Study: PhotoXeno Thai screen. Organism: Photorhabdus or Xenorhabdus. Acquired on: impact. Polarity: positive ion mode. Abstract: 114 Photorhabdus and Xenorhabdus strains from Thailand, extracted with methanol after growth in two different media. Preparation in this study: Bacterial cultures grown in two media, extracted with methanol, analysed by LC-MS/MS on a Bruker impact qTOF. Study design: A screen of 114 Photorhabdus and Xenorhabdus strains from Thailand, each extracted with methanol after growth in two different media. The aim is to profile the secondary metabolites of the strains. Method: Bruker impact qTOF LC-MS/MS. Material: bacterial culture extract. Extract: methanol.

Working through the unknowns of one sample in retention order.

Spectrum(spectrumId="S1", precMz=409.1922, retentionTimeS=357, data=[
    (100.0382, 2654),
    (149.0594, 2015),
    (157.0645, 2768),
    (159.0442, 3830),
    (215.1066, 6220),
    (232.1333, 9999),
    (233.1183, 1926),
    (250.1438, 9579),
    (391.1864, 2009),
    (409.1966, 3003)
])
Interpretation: Ion C20H29N2O7+, likely [M+H]+ of C20H28N2O7; structure open.
Peak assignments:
- 100.0382 = C4H6NO2+
- 149.0594 = C9H9O2+
- 157.0645 = C11H9O+
- 159.0442 = C10H7O2+
- 215.1066 = C14H15O2+
- 232.1333 = C14H18NO2+
- 250.1438 = C14H20NO3+
- 391.1864 = C20H27N2O6+ loss of H2O
- 409.1966 = C20H29N2O7+ precursor
Candidates, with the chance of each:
- Bacillcoumacin B, CC(=O)NCC(O)C(O)C(=O)NC(CC(C)C)C1Cc2cccc(O)c2C(=O)O1 as [M+H]+, p=6%
- Bacillcoumacin D, CC(C)CC(NC(=O)C(O)C1CCC(=O)O1)C1Cc2cccc(O)c2C(=O)O1 as [M+NH4]+, p=4%
- other, p=90%

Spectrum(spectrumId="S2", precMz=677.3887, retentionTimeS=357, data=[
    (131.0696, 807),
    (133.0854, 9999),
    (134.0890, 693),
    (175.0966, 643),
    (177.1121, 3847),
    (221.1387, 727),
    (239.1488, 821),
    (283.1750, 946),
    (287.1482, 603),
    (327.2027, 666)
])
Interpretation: Ranked ion formulas (unconfirmed): C37H57O11+ (score 0.15, explains 96%). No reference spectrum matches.

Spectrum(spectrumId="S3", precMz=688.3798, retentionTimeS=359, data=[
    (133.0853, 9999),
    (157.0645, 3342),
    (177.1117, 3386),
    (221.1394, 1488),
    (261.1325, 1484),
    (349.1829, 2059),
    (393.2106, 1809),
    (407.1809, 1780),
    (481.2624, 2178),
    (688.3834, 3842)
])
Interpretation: Ranked ion formulas (unconfirmed): C41H54NO8+ (score 0.10, explains 93%). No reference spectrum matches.

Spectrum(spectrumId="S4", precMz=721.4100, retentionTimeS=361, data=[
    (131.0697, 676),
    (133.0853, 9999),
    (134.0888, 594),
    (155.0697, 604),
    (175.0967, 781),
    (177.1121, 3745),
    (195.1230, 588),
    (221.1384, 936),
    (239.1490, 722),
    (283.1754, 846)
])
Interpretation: Ranked ion formulas (unconfirmed): C32H66O15P+ (score 0.35, explains 96%); C39H61O12+ (score 0.26, explains 96%). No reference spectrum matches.

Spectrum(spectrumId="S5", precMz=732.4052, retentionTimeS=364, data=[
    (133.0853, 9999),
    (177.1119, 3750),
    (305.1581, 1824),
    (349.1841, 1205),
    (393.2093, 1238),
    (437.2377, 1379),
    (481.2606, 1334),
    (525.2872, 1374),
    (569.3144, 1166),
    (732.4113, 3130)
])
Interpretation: Ranked ion formulas (unconfirmed): C43H58NO9+ (score 0.13, explains 96%). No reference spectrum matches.

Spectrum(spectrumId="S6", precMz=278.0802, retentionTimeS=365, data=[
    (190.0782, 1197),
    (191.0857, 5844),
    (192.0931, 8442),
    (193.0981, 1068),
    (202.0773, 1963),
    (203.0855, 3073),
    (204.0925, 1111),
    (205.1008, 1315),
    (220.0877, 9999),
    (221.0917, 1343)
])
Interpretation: Probably not a sample metabolite as such: calcium adduct ion, CaC13H18O4+.

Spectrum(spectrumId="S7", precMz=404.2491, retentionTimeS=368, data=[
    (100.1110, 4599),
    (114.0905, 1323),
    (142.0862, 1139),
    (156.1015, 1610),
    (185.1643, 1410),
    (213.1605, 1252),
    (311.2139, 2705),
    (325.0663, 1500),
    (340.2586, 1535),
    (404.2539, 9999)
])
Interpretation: By mass alone: 100.1110 C6H14N+. Formula: undetermined. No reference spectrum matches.

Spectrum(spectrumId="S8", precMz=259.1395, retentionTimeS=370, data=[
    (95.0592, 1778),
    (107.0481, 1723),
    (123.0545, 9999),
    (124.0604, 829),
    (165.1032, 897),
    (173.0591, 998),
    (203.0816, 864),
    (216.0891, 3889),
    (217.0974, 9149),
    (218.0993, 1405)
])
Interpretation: Tentatively lumizinone A, CC(C)Cc1ncc(Cc2ccc(O)cc2)[nH]c1=O (C15H18N2O2, [M+H]+). A better scan would help confirm this.
Peak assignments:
- 95.0592 = C5H7N2+
- 107.0481 = C7H7O+
- 123.0545 = C6H7N2O+
- 165.1032 = C9H13N2O+ loss of C6H6O
- 173.0591 = C11H9O2+ loss of C4H10N2
- 203.0816 = C11H11N2O2+ loss of C4H8
- 217.0974 = C12H13N2O2+ loss of C3H6
Candidates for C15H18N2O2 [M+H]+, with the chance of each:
- lumizinone A, CC(C)Cc1ncc(Cc2ccc(O)cc2)[nH]c1=O, p=60%
- other, p=40%

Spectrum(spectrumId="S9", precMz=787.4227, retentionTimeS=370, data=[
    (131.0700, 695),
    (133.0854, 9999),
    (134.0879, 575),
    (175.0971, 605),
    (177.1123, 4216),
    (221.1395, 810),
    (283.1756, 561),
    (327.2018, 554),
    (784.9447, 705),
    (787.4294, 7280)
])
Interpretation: Tentative composition C36H67O18+.
Peak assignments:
- 131.0700 = C6H11O3+
- 175.0971 = C8H15O4+
- 221.1395 = C10H21O5+
- 283.1756 = C12H27O7+
- 327.2018 = C14H31O8+
- 787.4294 = C36H67O18+ precursor

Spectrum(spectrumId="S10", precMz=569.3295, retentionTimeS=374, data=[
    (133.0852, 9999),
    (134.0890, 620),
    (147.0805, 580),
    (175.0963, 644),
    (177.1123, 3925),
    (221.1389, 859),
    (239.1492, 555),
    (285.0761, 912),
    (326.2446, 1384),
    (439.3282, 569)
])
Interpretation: Ranked ion formulas (unconfirmed): C30H49O10+ (score 0.41, explains 92%). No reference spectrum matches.

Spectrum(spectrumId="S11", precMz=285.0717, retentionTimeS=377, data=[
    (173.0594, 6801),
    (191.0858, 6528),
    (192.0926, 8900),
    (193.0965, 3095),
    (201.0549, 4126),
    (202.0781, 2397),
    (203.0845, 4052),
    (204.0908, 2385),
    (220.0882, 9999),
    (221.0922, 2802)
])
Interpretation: Ranked ion formulas (unconfirmed): C16H13O5+ (score 0.74, explains 82%). If right, neutral C16H12O5, [M+H]+. Under C16H13O5+: fragments: 201.0549 C12H9O3+, 173.0594 C11H9O2+. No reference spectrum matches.

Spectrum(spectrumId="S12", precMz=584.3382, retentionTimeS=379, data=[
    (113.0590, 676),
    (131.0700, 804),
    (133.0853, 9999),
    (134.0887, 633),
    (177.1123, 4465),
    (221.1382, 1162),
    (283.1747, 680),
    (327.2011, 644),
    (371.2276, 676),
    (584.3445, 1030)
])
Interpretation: Ranked ion formulas (unconfirmed): C30H50NO10+ (score 0.27, explains 92%). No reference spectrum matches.

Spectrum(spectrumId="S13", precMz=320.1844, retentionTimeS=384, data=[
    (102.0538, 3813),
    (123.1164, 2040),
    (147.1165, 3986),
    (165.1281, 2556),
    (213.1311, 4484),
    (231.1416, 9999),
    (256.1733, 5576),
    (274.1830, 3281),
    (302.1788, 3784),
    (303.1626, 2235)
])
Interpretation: Ion C15H30NO4S+, likely [M+H]+ of C15H29NO4S; structure open.
Peak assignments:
- 102.0538 = C4H8NO2+
- 123.1164 = C9H15+
- 147.1165 = C11H15+
- 165.1281 = C11H17O+
- 213.1311 = C12H21OS+
- 231.1416 = C12H23O2S+ loss of C3H7NO2
- 256.1733 = C14H26NOS+ loss of CH2O2 + H2O
- 274.1830 = C14H28NO2S+ loss of CH2O2
- 302.1788 = C15H28NO3S+ loss of H2O
- 303.1626 = C15H27O4S+ loss of NH3
Candidates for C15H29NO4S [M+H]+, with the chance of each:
- NC(CCSCCCCCCCCCCC(=O)O)C(=O)O (in silico), p=11%
- NC(CSCCCCCCCCCCCC(=O)O)C(=O)O (in silico), p=4%
- other, p=85%

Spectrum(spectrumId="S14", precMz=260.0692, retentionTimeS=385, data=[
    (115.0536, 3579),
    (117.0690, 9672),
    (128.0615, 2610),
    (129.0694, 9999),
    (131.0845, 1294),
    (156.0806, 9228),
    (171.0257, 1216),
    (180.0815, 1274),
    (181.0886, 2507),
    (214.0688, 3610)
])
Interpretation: Ranked ion formulas (unconfirmed): C14H14NO2S+ (score 0.30, explains 90%). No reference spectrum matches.

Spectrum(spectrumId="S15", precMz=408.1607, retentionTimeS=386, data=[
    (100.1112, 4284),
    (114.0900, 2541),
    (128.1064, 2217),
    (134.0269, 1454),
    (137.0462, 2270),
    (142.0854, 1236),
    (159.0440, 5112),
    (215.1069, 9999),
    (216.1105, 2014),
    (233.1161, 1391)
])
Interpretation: Tentative composition C20H26NO8+.
Peak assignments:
- 100.1112 = C6H14N+
- 114.0900 = C6H12NO+
- 128.1064 = C7H14NO+
- 142.0854 = C7H12NO2+
- 159.0440 = C10H7O2+
- 215.1069 = C14H15O2+
- 233.1161 = C14H17O3+
Candidates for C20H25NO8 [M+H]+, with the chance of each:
- CC(C)CC(NC(=O)C(O)C1OC(=O)CC1O)C1Cc2cccc(O)c2C(=O)O1 (in silico), p=15%
- other, p=85%

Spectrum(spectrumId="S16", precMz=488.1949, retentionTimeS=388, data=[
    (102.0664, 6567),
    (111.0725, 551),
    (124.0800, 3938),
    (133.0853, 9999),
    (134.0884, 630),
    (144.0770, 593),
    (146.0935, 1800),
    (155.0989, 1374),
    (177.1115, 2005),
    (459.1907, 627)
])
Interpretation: Ion C22H31N3NaO8+, likely [M+Na]+ of C22H31N3O8; structure open. This ion alone may not settle the call.
Peak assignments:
- 102.0664 = C3H8N3O+
- 146.0935 = C8H13NNa+

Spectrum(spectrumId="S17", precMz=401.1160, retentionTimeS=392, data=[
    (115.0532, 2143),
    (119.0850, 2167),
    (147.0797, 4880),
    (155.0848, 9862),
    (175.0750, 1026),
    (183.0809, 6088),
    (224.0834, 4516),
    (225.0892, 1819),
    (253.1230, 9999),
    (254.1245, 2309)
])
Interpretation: Ranked ion formulas (unconfirmed): C20H21N2O5S+ (score 0.15, explains 100%). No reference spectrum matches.

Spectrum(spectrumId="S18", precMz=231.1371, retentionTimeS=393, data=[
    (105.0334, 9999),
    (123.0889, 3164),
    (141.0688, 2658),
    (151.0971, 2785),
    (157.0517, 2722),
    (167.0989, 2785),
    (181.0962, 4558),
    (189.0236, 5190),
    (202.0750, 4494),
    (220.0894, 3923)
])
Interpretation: Tentative composition C15H19O2+. Much of the strong signal is not assigned to this ion.

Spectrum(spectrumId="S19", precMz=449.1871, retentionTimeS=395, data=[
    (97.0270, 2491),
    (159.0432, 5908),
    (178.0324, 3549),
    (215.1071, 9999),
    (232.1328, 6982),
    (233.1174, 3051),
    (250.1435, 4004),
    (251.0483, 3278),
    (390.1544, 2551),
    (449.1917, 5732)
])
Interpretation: [M+H]+ of C22H28N2O8; a weak lead is CC(=O)NC1CC(=O)OC1C(O)C(=O)NC(CC(C)C)C1Cc2cccc(O)c2C(=O)O1 or something close to it.
Peak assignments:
- 97.0270 = C5H5O2+
- 159.0432 = C10H7O2+
- 178.0324 = C5H8NO6+
- 215.1071 = C14H15O2+
- 232.1328 = C14H18NO2+
- 233.1174 = C14H17O3+
- 250.1435 = C14H20NO3+
- 251.0483 = C7H11N2O8+
- 390.1544 = C20H24NO7+ loss of C2H5NO
- 449.1917 = C22H29N2O8+ precursor
Candidates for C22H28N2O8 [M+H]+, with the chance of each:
- CC(=O)NC1CC(=O)OC1C(O)C(=O)NC(CC(C)C)C1Cc2cccc(O)c2C(=O)O1, p=42%
- other, p=58%

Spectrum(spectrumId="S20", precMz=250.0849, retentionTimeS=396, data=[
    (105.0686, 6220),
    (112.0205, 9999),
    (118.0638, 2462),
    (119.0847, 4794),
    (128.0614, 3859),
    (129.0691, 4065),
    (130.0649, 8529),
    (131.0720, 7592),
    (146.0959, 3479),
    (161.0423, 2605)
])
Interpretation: Tentative composition C13H16NO2S+. A better scan would help confirm this.
Peak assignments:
- 105.0686 = C8H9+
- 112.0205 = C5H6NS+
- 118.0638 = C8H8N+
- 119.0847 = C9H11+
- 129.0691 = C10H9+
- 130.0649 = C9H8N+
- 146.0959 = C10H12N+
- 161.0423 = C10H9S+ loss of C3H7NO2

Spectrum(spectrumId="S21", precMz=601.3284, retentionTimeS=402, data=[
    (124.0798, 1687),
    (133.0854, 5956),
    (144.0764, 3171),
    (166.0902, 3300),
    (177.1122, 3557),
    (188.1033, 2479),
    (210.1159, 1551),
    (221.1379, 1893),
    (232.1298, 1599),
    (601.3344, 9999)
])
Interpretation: Ranked ion formulas (unconfirmed): C27H54O12P+ (score 0.22, explains 87%). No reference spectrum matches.

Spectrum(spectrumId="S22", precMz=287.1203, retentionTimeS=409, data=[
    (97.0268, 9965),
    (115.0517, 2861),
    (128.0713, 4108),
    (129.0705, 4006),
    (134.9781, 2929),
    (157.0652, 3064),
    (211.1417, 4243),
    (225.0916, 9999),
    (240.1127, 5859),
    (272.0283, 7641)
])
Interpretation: Formula: undetermined. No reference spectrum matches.

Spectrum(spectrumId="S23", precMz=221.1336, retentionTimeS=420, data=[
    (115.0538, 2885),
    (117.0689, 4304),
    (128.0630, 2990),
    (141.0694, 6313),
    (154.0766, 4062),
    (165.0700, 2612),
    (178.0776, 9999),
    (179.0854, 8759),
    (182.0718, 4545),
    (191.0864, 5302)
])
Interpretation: Mass differences fit C3H6 to 179.0854, C4H8 to 165.0700. Ranked ion formulas (unconfirmed): C17H17+ (score 0.56, explains 74%). Under C17H17+: main product ions: 191.0864 C15H11+, 179.0854 C14H11+, 165.0700 C13H9+, 141.0694 C11H9+, 117.0689 C9H9+, 115.0538 C9H7+. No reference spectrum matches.

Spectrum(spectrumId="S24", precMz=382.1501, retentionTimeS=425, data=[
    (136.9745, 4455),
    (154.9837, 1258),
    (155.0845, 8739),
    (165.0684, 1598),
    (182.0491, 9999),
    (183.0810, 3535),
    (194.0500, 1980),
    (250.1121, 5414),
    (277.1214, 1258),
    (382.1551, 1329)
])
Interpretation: Tentatively CSc1nc(NCC=C(C)C)c2ncn(C3OC(CO)C(O)C3O)c2n1 (C16H23N5O4S, [M+H]+). A better scan would help confirm this.
Peak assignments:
- 155.0845 = C12H11+
- 250.1121 = C11H16N5S+
- 277.1214 = C11H21N2O4S+
- 382.1551 = C16H24N5O4S+ precursor
Candidates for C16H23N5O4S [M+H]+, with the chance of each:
- CSc1nc(NCC=C(C)C)c2ncn(C3OC(CO)C(O)C3O)c2n1, p=57%
- other, p=43%

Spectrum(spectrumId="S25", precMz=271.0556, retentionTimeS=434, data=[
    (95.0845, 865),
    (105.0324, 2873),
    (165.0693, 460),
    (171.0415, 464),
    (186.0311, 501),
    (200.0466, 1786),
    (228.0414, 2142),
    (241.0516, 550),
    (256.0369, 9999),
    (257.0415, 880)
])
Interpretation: Tentative composition C15H11O5+. A better scan would help confirm this.
Peak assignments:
- 105.0324 = C7H5O+
- 165.0693 = C13H9+
- 171.0415 = C11H7O2+

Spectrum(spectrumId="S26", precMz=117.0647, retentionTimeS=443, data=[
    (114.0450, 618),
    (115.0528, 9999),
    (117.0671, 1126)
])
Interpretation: Tentative composition C4H9N2O2+. Much of the strong signal is not assigned to this ion.

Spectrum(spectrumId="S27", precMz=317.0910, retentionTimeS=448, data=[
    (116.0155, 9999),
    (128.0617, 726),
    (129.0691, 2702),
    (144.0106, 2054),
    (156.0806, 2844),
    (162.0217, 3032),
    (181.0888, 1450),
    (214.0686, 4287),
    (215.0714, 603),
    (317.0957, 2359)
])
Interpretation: Ranked ion formulas (unconfirmed): C9H22N2O6PS+ (score 0.38, explains 100%). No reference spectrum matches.

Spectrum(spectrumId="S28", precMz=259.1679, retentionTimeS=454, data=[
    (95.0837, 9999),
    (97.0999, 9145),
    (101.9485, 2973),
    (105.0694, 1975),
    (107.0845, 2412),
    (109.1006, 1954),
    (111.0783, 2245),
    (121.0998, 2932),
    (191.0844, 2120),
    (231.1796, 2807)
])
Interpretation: Tentative composition C17H23O2+. A better scan would help confirm this.
Peak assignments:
- 95.0837 = C7H11+
- 97.0999 = C7H13+
- 105.0694 = C8H9+
- 107.0845 = C8H11+
- 109.1006 = C8H13+
- 111.0783 = C7H11O+
- 121.0998 = C9H13+
Candidates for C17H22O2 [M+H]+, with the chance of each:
- 3,7-dimethylocta-1,6-dien-3-yl benzoate, C=CC(C)(CCC=C(C)C)OC(=O)c1ccccc1, p=21%
- other, p=79%

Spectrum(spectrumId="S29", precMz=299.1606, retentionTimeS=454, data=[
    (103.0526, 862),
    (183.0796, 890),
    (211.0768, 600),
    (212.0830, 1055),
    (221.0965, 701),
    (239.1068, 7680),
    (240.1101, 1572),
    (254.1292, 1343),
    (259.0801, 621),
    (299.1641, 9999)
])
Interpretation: Probably not a sample metabolite as such: calcium adduct ion, CaC13H27N2O3+.

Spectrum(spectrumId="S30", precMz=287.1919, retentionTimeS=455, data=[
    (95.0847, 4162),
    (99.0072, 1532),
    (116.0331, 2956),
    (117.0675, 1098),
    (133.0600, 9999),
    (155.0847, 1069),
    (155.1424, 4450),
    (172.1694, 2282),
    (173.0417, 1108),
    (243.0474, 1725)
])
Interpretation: Tentative composition C14H27N2O4+. A better scan would help confirm this.
Peak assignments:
- 95.0847 = C7H11+
- 99.0072 = C4H3O3+
- 116.0331 = C4H6NO3+
- 117.0675 = C9H9+
- 133.0600 = C4H9N2O3+
- 155.0847 = C12H11+
- 155.1424 = C10H19O+
- 172.1694 = C10H22NO+
Candidates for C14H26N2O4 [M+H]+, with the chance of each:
- Asn-C10:0, CCCCCCCCCC(=O)NC(CC(N)=O)C(=O)O (in silico), p=7%
- other, p=93%

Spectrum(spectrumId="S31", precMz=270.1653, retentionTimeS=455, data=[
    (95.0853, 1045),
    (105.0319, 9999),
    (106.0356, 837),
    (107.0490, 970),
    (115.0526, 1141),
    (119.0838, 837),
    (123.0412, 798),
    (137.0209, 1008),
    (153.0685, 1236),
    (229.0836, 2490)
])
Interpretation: Ranked ion formulas (unconfirmed): C14H24NO4+ (score 0.09, explains 60%). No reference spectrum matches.

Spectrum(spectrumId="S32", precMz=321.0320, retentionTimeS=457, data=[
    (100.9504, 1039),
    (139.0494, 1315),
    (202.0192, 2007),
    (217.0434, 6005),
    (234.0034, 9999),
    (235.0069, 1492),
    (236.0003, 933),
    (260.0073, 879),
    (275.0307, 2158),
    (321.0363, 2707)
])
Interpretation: Ion C14H13N2O3S2+, likely [M+H]+ of C14H12N2O3S2; structure open.
Peak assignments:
- 100.9504 = C3HS2+
- 139.0494 = C6H7N2O2+
- 234.0034 = C11H8NOS2+ loss of C3H5NO2
- 275.0307 = C13H11N2OS2+ loss of CH2O2
- 321.0363 = C14H13N2O3S2+ precursor
Candidates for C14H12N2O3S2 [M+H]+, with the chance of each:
- COc1ccccc1-c1nc(C2=NC(C(=O)O)CS2)cs1 (in silico), p=13%
- other, p=87%

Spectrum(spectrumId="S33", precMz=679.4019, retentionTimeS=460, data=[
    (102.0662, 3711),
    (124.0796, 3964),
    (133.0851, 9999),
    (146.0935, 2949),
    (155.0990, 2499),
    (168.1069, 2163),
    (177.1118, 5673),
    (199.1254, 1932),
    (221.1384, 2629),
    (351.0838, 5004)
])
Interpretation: Tentatively HO-PEG15-OH, OCCOCCOCCOCCOCCOCCOCCOCCOCCOCCOCCOCCOCCOCCOCCO (C30H62O16, [M+H]+). A better scan would help confirm this.
Peak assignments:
- 221.1384 = C10H21O5+
Candidates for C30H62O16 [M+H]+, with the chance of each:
- HO-PEG15-OH, OCCOCCOCCOCCOCCOCCOCCOCCOCCOCCOCCOCCOCCOCCOCCO, p=55%
- other, p=45%

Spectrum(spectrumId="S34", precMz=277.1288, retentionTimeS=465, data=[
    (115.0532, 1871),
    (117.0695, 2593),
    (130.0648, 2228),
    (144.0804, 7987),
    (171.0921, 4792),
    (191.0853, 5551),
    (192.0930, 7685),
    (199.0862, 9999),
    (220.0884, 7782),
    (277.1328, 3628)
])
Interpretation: Probably not a sample metabolite as such: calcium adduct ion, CaC11H25O5+.
